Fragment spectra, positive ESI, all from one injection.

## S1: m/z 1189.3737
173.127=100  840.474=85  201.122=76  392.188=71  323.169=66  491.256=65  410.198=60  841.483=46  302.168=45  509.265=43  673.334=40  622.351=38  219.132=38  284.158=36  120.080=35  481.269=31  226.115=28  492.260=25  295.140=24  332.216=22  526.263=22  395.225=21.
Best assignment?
No confident match or formula. RT = 5.4 min

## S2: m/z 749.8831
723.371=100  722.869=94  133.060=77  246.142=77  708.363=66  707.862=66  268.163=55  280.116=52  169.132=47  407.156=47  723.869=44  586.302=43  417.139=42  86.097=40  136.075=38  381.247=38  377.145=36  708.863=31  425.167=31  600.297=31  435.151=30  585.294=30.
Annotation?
Small ions: 86.097 C5H12N+. Often a marker: 86.097 (leucine or isoleucine immonium); isomers are possible. RT = 3.6 min

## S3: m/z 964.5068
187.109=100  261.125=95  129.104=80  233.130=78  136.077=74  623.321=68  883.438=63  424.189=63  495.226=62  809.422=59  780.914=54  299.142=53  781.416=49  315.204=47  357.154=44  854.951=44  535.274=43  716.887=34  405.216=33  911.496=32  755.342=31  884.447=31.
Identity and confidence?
Best ion formula, uncertain: C48H68N9O12+. The selected precursor is its M+2 isotope peak. (p = 0.67). RT = 4.4 min

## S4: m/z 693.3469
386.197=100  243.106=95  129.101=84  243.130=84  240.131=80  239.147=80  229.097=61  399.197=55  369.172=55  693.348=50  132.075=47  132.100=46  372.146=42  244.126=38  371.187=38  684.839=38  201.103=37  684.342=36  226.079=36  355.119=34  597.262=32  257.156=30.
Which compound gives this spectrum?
C33H45N10O7+; most likely C33H44N10O7 as [M+H]+. No structure assigned. A better scan would help confirm this. (p = 0.77). RT = 3.8 min.
Peak assignments: 201.103 = C12H13N2O+; 240.131 = C6H18N5O5+; 243.130 = C6H19N4O6+; 597.262 = C31H33N8O5+ (loss of C2H12N2O2); 693.348 = C33H45N10O7+ (precursor)

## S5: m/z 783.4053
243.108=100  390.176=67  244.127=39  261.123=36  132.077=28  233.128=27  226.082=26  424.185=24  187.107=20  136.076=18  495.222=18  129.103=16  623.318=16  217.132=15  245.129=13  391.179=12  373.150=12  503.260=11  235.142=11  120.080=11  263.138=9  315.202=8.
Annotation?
Small ions: 120.080 C8H10N+. RT = 4.1 min

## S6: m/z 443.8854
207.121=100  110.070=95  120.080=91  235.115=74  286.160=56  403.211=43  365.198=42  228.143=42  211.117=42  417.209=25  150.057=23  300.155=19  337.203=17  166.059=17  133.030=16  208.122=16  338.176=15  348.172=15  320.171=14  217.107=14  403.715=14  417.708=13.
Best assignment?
Unassigned. RT = 3.8 min

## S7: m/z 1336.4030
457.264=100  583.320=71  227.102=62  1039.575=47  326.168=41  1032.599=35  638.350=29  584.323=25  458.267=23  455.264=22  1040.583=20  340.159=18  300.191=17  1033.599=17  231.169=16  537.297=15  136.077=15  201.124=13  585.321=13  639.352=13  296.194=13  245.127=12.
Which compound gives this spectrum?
Small ions: 136.077 C8H10NO+. RT = 5.5 min

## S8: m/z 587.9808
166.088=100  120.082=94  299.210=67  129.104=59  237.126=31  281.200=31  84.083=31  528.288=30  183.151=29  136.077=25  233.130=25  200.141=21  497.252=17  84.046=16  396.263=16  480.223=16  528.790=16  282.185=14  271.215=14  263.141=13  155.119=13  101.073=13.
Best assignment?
Small ions: 166.088 C9H12NO2+, 155.119 C8H15N2O+, 136.077 C8H10NO+. Often a marker: 136.077 (tyrosine immonium); isomers are possible. RT = 3.9 min

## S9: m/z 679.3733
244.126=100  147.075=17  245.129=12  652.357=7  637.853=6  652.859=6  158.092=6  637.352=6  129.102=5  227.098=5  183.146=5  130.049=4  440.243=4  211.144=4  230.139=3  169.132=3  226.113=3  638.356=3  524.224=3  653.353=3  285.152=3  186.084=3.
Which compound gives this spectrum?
Unknown. RT = 3.6 min

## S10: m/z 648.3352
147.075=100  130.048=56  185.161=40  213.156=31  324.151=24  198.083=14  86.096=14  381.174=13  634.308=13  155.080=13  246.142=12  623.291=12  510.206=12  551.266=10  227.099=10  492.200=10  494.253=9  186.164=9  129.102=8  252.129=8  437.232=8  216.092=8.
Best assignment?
Small ions: 86.096 C5H12N+. RT = 3.8 min

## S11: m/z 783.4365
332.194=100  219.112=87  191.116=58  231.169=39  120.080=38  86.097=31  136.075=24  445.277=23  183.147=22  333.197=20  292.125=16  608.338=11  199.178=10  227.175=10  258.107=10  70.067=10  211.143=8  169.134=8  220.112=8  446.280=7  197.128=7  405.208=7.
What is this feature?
Small ions: 169.134 C9H17N2O+, 86.097 C5H12N+. Often a marker: 86.097 (leucine or isoleucine immonium); isomers are possible. RT = 5.3 min

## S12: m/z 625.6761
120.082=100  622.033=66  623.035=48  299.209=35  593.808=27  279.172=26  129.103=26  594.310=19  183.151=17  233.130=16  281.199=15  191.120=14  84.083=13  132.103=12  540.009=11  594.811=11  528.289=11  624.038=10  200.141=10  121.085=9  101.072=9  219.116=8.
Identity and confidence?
Small ions: 132.103 C6H14NO2+, 129.103 C6H13N2O+, 120.082 C8H10N+, 101.072 C4H9N2O+. Often a marker: 120.082 (phenylalanine immonium); isomers are possible. RT = 4.3 min

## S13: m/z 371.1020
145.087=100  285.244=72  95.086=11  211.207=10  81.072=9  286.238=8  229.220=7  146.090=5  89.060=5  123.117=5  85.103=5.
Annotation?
Reads as siloxane background ion. A better scan would help confirm this. (p = 0.93). RT = 8.9 min

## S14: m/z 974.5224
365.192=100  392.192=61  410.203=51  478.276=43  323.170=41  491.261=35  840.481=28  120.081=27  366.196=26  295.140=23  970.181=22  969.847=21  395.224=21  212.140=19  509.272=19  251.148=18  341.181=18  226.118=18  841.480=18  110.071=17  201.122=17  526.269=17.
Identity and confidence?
Small ions: 120.081 C8H10N+, 110.071 C5H8N3+. Often a marker: 120.081 (phenylalanine immonium), 110.071 (histidine immonium); isomers are possible. RT = 5.2 min

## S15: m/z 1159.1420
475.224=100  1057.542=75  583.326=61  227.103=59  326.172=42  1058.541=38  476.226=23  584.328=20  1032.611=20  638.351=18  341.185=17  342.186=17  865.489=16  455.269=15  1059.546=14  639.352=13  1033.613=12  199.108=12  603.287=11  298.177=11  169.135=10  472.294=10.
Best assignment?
Small ions: 169.135 C9H17N2O+. RT = 5.2 min

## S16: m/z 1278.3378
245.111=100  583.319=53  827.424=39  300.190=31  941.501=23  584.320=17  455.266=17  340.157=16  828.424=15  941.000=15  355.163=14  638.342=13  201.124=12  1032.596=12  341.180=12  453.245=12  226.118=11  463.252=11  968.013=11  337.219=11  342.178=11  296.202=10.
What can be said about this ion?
No confident match or formula. RT = 5.3 min

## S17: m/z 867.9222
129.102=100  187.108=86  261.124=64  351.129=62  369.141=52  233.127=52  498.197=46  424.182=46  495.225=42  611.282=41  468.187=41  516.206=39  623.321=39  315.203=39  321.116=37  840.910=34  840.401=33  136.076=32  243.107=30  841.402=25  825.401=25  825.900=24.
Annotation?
Losses from the precursor: HCN to 840.910. Small ions: 136.076 C8H10NO+. Often a marker: 136.076 (tyrosine immonium); isomers are possible. RT = 4.1 min

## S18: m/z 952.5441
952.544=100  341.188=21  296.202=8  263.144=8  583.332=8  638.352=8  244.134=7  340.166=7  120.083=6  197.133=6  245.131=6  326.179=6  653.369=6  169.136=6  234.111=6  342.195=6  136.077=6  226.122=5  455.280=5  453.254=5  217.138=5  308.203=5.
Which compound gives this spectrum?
Small ions: 136.077 C8H10NO+. Often a marker: 136.077 (tyrosine immonium); isomers are possible. RT = 4.9 min

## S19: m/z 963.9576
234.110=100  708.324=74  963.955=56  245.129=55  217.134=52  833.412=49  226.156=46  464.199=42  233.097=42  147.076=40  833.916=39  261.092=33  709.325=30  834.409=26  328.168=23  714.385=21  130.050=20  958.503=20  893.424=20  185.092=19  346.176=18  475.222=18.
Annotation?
Small ions: 147.076 C5H11N2O3+, 130.050 C5H8NO3+. RT = 4.3 min

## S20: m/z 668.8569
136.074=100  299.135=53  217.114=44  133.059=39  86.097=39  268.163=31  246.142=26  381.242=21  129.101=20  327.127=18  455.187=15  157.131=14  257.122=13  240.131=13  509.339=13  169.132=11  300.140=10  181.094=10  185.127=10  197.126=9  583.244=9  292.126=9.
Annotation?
Small ions: 86.097 C5H12N+. Often a marker: 86.097 (leucine or isoleucine immonium); isomers are possible. RT = 3.7 min

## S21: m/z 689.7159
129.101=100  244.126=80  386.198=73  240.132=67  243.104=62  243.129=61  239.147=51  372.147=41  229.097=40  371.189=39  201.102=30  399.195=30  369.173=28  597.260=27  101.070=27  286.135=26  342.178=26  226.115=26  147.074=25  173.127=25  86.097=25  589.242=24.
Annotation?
Small ions: 86.097 C5H12N+. Often a marker: 86.097 (leucine or isoleucine immonium); isomers are possible. RT = 3.8 min

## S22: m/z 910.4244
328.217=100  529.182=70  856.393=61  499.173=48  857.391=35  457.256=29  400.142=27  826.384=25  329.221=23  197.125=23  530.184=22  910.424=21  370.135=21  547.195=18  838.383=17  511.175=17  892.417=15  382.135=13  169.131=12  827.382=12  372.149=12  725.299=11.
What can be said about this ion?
Losses from the precursor: H2O to 892.417, 3 H2O to 856.393. RT = 3.7 min

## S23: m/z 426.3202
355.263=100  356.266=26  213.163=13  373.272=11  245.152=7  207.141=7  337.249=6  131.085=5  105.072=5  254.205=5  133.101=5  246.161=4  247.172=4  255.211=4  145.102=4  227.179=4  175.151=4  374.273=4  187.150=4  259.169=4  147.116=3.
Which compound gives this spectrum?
Candidate ion formulas, none certain: C24H44NO5+ (29% of fragment height). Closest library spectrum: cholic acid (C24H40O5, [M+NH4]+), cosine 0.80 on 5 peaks; too weak to name it. RT = 5.7 min

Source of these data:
Source given for the study: food metagenome
MS platform: maXis
Study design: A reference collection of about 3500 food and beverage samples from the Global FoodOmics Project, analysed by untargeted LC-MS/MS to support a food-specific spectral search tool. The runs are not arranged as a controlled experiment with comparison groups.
Sample metadata: extract: ethanol; method: C18 RP-UHPLC, Bruker maXis Impact Q-TOF, positive mode LC-MS/MS; material: food and beverage
Study: Global Foodomics dataset 3500
Accession: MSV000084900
